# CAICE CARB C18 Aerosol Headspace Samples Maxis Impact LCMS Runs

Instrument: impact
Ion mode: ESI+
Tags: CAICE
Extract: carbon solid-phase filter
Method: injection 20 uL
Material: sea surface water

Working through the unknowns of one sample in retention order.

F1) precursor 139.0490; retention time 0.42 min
# +++ [> 50 %]
93.0443 [C5H5N2+],121.0391 [C6H5N2O+]
# ++ [10–50 %]
45.0584,56.9175,92.9128,105.9066,120.8911,122.0418
# + [≤ 10 %]
57.9938 [CNO2+],99.9754
Assignment: [M+H]+ of C6H6N2O2; best candidate, uncertain: Urocanic acid, O=C(O)C=Cc1cnc[nH]1. Confidence 0.53.
Possible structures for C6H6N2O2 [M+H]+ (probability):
  Urocanic acid, O=C(O)C=Cc1cnc[nH]1: 53%
  2-aminonicotinic acid, Nc1ncccc1C(=O)O: 4%
  none of these: 43%

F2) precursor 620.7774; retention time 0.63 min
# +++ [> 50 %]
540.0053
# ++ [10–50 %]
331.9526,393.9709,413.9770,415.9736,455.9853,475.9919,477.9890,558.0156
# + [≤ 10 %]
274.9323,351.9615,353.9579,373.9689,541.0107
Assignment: Reads as inorganic or metal-containing ion. Confidence 0.80.

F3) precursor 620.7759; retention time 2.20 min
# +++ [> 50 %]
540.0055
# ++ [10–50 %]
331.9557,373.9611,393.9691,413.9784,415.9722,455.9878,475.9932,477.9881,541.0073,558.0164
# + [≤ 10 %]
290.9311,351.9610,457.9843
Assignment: Reads as inorganic or metal-containing ion. Confidence 0.80.

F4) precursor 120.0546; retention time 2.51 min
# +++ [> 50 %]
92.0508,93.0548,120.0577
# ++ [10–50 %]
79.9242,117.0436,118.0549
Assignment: Ion formula probably C6H6N3+.

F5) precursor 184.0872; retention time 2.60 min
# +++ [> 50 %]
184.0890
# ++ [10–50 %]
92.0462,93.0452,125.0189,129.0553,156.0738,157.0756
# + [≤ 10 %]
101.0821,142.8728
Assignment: Ion formula probably C11H10N3+.

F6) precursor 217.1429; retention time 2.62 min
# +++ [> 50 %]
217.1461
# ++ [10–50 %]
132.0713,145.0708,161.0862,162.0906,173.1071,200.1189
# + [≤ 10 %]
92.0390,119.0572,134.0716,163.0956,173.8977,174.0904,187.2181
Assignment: Mass differences fit NH3 to 200.1189.

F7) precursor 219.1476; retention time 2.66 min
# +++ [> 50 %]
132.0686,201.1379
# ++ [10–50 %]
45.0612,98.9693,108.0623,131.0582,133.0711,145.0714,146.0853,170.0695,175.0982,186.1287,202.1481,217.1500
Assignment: Ion C13H19N2O+, likely [M+H]+ of C13H18N2O; structure open.

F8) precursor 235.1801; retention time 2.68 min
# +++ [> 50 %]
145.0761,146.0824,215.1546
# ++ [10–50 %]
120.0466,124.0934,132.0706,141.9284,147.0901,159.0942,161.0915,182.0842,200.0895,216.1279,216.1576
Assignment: Ion formula probably C14H23N2O+. This ion alone may not settle the call. Some main peaks are unassigned, so the spectrum may be mixed.

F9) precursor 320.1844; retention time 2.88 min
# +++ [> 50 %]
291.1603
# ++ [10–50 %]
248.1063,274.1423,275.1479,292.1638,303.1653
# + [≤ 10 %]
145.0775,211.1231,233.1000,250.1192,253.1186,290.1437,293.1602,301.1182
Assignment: Mass differences fit C2H6O to 274.1423. Candidate ion formulas, none certain: C18H26NO4+ 0.56. Under C18H26NO4+: main product ions: 291.1603 C17H23O4+, 274.1423 C16H20NO3+.

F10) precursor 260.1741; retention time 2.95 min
# +++ [> 50 %]
243.1514 [C15H19N2O+]
# ++ [10–50 %]
98.9759,131.0637,132.0677,145.0753 [C9H9N2+],172.1010,213.0025,215.1538 [C14H19N2+],244.1683
# + [≤ 10 %]
142.1252,146.9759,158.0832,183.8054,215.1176 [C13H15N2O+]
Assignment: Ion formula probably C15H22N3O+. Confidence 0.69.
Possible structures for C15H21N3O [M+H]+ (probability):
  Primaquine, COc1cc(NC(C)CCCN)c2ncccc2c1: 34%
  1-N-(6-methoxyquinolin-8-yl)pentane-1,4-diamine, COc1cc(NCCCC(C)N)c2ncccc2c1: 9%
  none of these: 57%

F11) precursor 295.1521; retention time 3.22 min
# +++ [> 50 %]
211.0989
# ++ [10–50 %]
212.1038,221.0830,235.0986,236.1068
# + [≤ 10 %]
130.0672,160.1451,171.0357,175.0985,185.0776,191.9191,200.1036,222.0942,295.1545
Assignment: Candidate ion formulas, none certain: C16H23O5+ 0.61. The first would be C16H22O5 as [M+H]+. Under C16H23O5+: assigned ions: 235.0986 C13H15O4+, 221.0830 C12H13O4+, 211.0989 C11H15O4+, 175.0985 C8H15O4+.

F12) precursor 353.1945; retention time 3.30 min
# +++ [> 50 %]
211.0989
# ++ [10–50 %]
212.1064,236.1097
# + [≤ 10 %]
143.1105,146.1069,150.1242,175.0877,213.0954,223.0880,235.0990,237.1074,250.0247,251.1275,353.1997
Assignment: Candidate ion formulas, none certain: C20H25N4O2+ 0.16.

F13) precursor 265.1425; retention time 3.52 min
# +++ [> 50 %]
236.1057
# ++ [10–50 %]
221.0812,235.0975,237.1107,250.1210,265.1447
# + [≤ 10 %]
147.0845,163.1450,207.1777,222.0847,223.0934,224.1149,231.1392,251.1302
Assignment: Candidate ion formulas, none certain: C15H21O4+ 0.78. Under C15H21O4+: main product ions: 251.1302 C14H19O4+, 235.0975 C13H15O4+, 221.0812 C12H13O4+.

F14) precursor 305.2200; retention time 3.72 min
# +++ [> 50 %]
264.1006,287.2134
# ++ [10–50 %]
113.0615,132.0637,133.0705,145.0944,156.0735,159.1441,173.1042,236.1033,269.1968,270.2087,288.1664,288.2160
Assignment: Small ions: 132.0637 C5H10NO3+, 113.0615 C6H9O2+.

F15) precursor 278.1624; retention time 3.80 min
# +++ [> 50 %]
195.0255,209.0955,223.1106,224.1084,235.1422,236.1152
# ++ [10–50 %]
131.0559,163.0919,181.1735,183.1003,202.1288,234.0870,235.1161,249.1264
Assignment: Mass differences fit C3H6 to 236.1152.

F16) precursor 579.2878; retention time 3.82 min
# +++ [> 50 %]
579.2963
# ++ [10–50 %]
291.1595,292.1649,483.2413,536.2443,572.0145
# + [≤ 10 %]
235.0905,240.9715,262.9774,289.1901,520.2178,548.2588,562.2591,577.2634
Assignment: Mass differences fit NH3 to 562.2591, C3H9N to 520.2178.

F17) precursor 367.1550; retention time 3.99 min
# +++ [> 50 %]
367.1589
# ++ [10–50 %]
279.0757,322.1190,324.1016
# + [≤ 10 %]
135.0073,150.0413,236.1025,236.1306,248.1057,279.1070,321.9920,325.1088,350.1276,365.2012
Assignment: Mass differences fit NH3 to 350.1276, C3H6 to 325.1088.

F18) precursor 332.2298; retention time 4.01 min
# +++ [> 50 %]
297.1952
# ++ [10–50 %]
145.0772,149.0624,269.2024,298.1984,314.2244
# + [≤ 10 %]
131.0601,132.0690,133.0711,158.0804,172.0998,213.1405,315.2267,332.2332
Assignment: Mass differences fit H2O + NH3 to 297.1952.

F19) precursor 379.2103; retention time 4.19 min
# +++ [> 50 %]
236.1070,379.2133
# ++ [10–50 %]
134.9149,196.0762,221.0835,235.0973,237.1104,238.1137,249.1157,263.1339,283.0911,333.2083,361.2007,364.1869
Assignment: Mass differences fit H2O to 361.2007, CH2O2 to 333.2083.

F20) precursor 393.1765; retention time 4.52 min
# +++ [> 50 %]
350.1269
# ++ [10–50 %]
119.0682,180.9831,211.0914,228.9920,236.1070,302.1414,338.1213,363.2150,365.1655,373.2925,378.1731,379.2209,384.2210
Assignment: Unknown.

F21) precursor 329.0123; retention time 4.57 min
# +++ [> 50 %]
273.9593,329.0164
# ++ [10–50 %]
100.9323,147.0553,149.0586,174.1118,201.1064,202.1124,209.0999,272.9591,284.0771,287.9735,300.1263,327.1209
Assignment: No annotation.

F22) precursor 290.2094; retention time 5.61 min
# +++ [> 50 %]
230.1558 [C15H20NO+]
# ++ [10–50 %]
146.1022,173.0859,174.0892,187.1015,188.1078 [C12H14NO+],231.1617,233.0942,234.0937,235.1053,247.0963,248.1095
# + [≤ 10 %]
275.1284,288.2899
Assignment: Ion C18H28NO2+, likely [M+H]+ of C18H27NO2; structure open. Confidence 0.76.

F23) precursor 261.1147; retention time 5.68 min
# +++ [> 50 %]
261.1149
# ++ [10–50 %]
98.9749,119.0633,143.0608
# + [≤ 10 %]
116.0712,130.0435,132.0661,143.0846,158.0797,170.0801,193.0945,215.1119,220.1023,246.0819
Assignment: Candidate ion formulas, none certain: C15H18ClN2+ 0.76. The first would be C15H17ClN2 as [M+H]+. Under C15H18ClN2+: assigned ions: 143.0846 C11H11+, 130.0435 C6H9ClN+, 119.0633 C6H12Cl+, 98.9749 C3ClN2+.

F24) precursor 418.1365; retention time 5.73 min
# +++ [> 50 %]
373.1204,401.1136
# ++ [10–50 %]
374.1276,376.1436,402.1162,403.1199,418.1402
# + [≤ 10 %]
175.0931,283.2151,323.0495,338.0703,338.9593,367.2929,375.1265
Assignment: Mass differences fit NH3 to 401.1136, CH3NO to 373.1204. Candidate ion formulas, none certain: C19H26NNaO6P+ 0.70; C20H24N3O5S+ 0.13. The first would be C19H26NO6P as [M+Na]+. Under C19H26NNaO6P+: main product ions: 401.1136 C19H23NaO6P+, 373.1204 C18H23NaO5P+.

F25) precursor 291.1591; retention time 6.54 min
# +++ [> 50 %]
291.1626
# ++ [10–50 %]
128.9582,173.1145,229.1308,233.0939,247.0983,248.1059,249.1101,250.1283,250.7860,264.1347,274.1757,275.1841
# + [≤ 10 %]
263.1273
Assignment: Mass differences fit C2H4 to 263.1273.

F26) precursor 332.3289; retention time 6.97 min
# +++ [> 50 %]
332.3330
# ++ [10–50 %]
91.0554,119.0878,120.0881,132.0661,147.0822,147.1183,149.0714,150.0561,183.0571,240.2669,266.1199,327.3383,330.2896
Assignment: Likely Benzyl-dimethyl-tetradecylammonium, CCCCCCCCCCCCCC[N+](C)(C)Cc1ccccc1 or a close isomer (C23H42N, [M]+).

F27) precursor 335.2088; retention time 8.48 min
# +++ [> 50 %]
279.1495 [C18H19N2O+],335.2121 [C22H27N2O+ (precursor)]
# ++ [10–50 %]
104.9927,186.9951,223.0913,280.1548
# + [≤ 10 %]
91.0518,91.9115,224.0932,278.9054,291.7049,305.1638 [C20H21N2O+],319.1862,320.1928
Assignment: Ion C22H27N2O+, likely [M+H]+ of C22H26N2O; structure open. A better scan would help confirm this. Confidence 0.87.

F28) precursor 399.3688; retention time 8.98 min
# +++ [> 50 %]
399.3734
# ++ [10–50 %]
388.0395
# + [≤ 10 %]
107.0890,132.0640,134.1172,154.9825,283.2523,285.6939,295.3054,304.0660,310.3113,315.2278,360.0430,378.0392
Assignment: Small ions: 134.1172 C6H16NO2+, 132.0640 C5H10NO3+.

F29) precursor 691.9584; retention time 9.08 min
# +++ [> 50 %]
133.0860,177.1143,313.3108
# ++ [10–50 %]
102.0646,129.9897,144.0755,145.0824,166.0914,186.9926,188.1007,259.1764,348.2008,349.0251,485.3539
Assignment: Small ions: 102.0646 C3H8N3O+.
